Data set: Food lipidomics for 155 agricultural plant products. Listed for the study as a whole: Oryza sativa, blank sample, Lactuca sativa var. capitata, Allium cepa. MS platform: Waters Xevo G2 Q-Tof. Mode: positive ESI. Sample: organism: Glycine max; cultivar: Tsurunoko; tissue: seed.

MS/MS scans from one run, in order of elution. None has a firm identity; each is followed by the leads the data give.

dict(id="S1", selectedIonMz=1002.7473, rtSeconds=343, collisionEnergy=20, mzs=[306.2798, 599.5044, 600.5112, 307.2806, 601.5164, 308.2929, 600.4647], intensities=[100.0, 78.0, 29.2, 24.2, 9.0, 6.5, 4.3], annotation=["C20H36NO+", "C39H67O4+", "", "", "", "C20H38NO+", "C37H62NO5+"])
Assignment: Ion C59H105NO9P+, likely [M+H]+ of C59H104NO9P; structure open. Class: Glycerophospholipids. Confidence 0.94.
Structure candidates for C59H104NO9P [M+H]+, most likely first: 0.30 CCCCCC=CCC=CCCCCCCCC(=O)NCCOP(=O)(O)OCC(COC(=O)CCCCCCCC=CCC=CCCCCC)OC(=O)CCCCCCCC=CCC=CCCCCC; 0.06 CCCC=CCC=CCCCCCCCC(=O)OCC(COP(=O)(O)OCCNC(=O)CCCCCCCC=CCC=CCCCCC)OC(=O)CCCCCCCCCC=CCC=CCCCCC; 0.64 other

dict(id="S2", selectedIonMz=993.7626, rtSeconds=343, collisionEnergy=20, mzs=[575.5035, 304.2656, 573.4713, 576.5049, 306.2760, 597.4754, 306.2914, 598.5061, 832.6654, 574.4679, 305.2632, 283.2830, 574.4918, 329.2487, 577.5012, 282.2824, 305.1104, 307.2949], intensities=[100.0, 72.9, 36.8, 27.2, 25.0, 19.9, 16.5, 8.5, 7.8, 7.2, 7.2, 6.8, 6.6, 5.4, 5.2, 5.0, 5.0, 4.3], annotation=["", "C20H34NO+", "", "", "", "", "", "C35H68NO6+", "", "", "", "", "", "C22H33O2+", "", "", "", ""])
Assignment: Best ion formula, uncertain: C57H106N2O9P+. Confidence 0.54.

dict(id="S3", selectedIonMz=1019.7758, rtSeconds=344, collisionEnergy=20, mzs=[306.2787, 599.5013, 600.5071, 307.2798, 601.5151, 307.2951, 308.2941, 304.2629], intensities=[100.0, 86.6, 37.7, 15.5, 13.2, 8.5, 4.2, 4.2], annotation=["C20H36NO+", "", "", "", "", "", "C20H38NO+", "C20H34NO+"])
Assignment: Ion C59H108N2O9P+, likely [M+NH4]+ of C59H104NO9P; structure open. Class: Glycerophospholipids. Confidence 0.95.
Structure candidates for C59H104NO9P [M+NH4]+, most likely first: 0.30 CCCCCC=CCC=CCCCCCCCC(=O)NCCOP(=O)(O)OCC(COC(=O)CCCCCCCC=CCC=CCCCCC)OC(=O)CCCCCCCC=CCC=CCCCCC; 0.03 CCCC=CCC=CCCCCCCCC(=O)OCC(COP(=O)(O)OCCNC(=O)CCCCCCCC=CCC=CCCCCC)OC(=O)CCCCCCCCCC=CCC=CCCCCC; 0.03 CCCCCC=CCC=CCC=CCCCCCCC(=O)OCC(COP(=O)(O)OCCNC(=O)CCCCCCCC=CCC=CCCCCC)OC(=O)CCCCC=CCCCCCCCCC; 0.64 other

dict(id="S4", selectedIonMz=928.7513, rtSeconds=344, collisionEnergy=20, mzs=[612.4728, 611.4639, 600.5035, 599.5040, 892.7029, 613.4800, 275.2012, 893.7072, 875.7065, 874.7101, 891.7169, 616.4917, 928.7492, 121.1025, 874.6725, 615.4844, 147.1181, 276.2088, 257.1875, 894.7204, 615.5167, 545.4711, 595.4725, 337.2754, 873.6927, 261.2283, 258.1940, 135.1175], intensities=[100.0, 87.4, 63.5, 63.1, 51.8, 38.8, 33.8, 19.2, 18.7, 17.4, 15.7, 14.9, 14.6, 13.5, 13.0, 12.4, 11.7, 11.6, 10.8, 10.5, 9.9, 9.7, 8.8, 8.6, 8.5, 8.4, 8.1, 8.0], annotation=["C39H64O5+•", "C39H63O5+", "", "C39H67O4+", "", "C39H65O5+", "C18H27O2+", "", "C57H95O6+ (2 H2O + NH3 lost)", "C53H96NO8+ (C4H6 lost)", "", "C38H66NO5+", "", "", "", "", "", "C18H28O2+•", "", "C56H96NO7+ (CH6O lost)", "C36H71O7+", "", "C39H63O4+", "C21H37O3+", "", "", "", "C10H15+"])
Assignment: Best ion formula, uncertain: C57H102NO8+.

dict(id="S5", selectedIonMz=1002.7473, rtSeconds=345, collisionEnergy=20, mzs=[306.2802, 599.4984, 600.5062, 307.2771, 165.1666, 601.5167, 307.2929, 600.4496], intensities=[100.0, 78.0, 53.0, 16.4, 13.4, 8.8, 8.6, 6.7], annotation=["C20H36NO+", "", "", "", "", "C39H69O4+", "", ""])
Assignment: Ion C59H105NO9P+, likely [M+H]+ of C59H104NO9P; structure open. Confidence 0.91.
Structure candidates for C59H104NO9P [M+H]+, most likely first: 0.30 CCCCCC=CCC=CCCCCCCCC(=O)NCCOP(=O)(O)OCC(COC(=O)CCCCCCCC=CCC=CCCCCC)OC(=O)CCCCCCCC=CCC=CCCCCC; 0.06 CCCC=CCC=CCCCCCCCC(=O)OCC(COP(=O)(O)OCCNC(=O)CCCCCCCC=CCC=CCCCCC)OC(=O)CCCCCCCCCC=CCC=CCCCCC; 0.64 other

dict(id="S6", selectedIonMz=1019.7758, rtSeconds=345, collisionEnergy=20, mzs=[599.5038, 306.2787, 600.5048, 307.2817, 304.2652, 601.5176, 601.4847, 602.5249], intensities=[100.0, 91.2, 52.4, 30.4, 10.1, 9.4, 6.0, 4.1], annotation=["", "C20H36NO+", "", "", "C20H34NO+", "", "", "C35H73NO4P+"])
Assignment: Ion C59H108N2O9P+, likely [M+NH4]+ of C59H104NO9P; structure open. Confidence 0.94.
Structure candidates for C59H104NO9P [M+NH4]+, most likely first: 0.30 CCCCCC=CCC=CCCCCCCCC(=O)NCCOP(=O)(O)OCC(COC(=O)CCCCCCCC=CCC=CCCCCC)OC(=O)CCCCCCCC=CCC=CCCCCC; 0.03 CCCC=CCC=CCCCCCCCC(=O)OCC(COP(=O)(O)OCCNC(=O)CCCCCCCC=CCC=CCCCCC)OC(=O)CCCCCCCCCC=CCC=CCCCCC; 0.03 CCCCCC=CCC=CCC=CCCCCCCC(=O)OCC(COP(=O)(O)OCCNC(=O)CCCCCCCC=CCC=CCCCCC)OC(=O)CCCCC=CCCCCCCCCC; 0.64 other

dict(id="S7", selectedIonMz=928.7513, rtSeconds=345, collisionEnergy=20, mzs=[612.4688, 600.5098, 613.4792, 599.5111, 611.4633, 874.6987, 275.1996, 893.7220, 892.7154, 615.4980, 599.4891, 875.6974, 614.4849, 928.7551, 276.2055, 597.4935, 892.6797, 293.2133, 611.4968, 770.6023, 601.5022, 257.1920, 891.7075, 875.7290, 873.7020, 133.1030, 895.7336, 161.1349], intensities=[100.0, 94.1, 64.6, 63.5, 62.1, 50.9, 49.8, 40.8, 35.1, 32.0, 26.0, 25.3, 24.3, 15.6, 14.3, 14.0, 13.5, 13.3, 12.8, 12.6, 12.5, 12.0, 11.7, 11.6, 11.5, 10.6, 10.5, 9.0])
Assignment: The ion is C57H100NO8+. What was isolated is the M+2 isotope of that ion. Confidence 0.97.

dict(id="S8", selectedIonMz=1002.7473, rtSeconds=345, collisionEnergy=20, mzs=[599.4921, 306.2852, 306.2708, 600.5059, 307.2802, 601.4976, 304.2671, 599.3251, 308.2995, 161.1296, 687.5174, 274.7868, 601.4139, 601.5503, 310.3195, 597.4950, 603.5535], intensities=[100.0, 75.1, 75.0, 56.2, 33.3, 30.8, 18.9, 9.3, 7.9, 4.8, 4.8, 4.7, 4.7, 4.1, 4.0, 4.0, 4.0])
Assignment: The ion is C59H105NO9P+. This ion alone may not settle the call.
